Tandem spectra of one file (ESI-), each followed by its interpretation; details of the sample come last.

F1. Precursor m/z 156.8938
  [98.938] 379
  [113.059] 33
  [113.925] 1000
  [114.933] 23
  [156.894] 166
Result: Likely inorganic or metal-containing ion. The spectrum may be mixed. It comes off at 1313 s. CE 21.5.

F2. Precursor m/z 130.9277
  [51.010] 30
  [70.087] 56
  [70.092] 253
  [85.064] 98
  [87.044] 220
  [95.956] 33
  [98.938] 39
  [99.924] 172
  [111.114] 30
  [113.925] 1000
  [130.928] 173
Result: Likely inorganic or metal-containing ion. It comes off at 1313 s. CE 21.5.

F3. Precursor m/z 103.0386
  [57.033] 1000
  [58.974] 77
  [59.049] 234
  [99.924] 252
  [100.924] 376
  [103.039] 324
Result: Neutral losses: CH2O2 to 57.033. No formula scored well. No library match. The spectrum may be mixed. It comes off at 1314 s. CE 21.5.

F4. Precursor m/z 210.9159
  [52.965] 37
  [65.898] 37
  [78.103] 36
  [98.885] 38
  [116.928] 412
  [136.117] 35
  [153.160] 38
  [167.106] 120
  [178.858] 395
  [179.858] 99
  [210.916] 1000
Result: Likely inorganic or metal-containing ion. It comes off at 1313 s. CE 21.5.

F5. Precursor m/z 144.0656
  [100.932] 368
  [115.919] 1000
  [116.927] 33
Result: Likely inorganic or metal-containing ion. It comes off at 1314 s. CE 21.5.

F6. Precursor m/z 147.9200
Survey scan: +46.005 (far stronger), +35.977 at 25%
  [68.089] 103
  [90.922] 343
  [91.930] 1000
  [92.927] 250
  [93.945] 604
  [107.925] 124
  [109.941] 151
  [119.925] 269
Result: Likely inorganic or metal-containing ion. It comes off at 1314 s. CE 21.5.

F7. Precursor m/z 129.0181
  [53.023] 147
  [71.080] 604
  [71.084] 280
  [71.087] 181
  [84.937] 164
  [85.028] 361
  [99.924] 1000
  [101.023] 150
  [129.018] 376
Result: Likely inorganic or metal-containing ion. A better scan would help confirm this. The spectrum may be mixed. It comes off at 1313 s. CE 21.5.

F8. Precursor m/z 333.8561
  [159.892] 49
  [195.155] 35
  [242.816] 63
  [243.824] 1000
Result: Likely inorganic or metal-containing ion. A better scan would help confirm this. It comes off at 1313 s. CE 21.5.

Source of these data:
Organism or sample type: Solanum lycopersicum
MS platform: Thermo Q Exactive Plus Orbitrap
Preparation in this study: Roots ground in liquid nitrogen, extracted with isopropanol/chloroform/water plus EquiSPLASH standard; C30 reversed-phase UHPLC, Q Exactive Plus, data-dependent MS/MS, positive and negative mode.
Sample: strain: Moneymaker; extract: isopropanol/chloroform/methanol lipid extraction; method: C30 reversed phase, negative mode; material: roots; treatment: hypoxia (48 h waterlogging)
Dataset: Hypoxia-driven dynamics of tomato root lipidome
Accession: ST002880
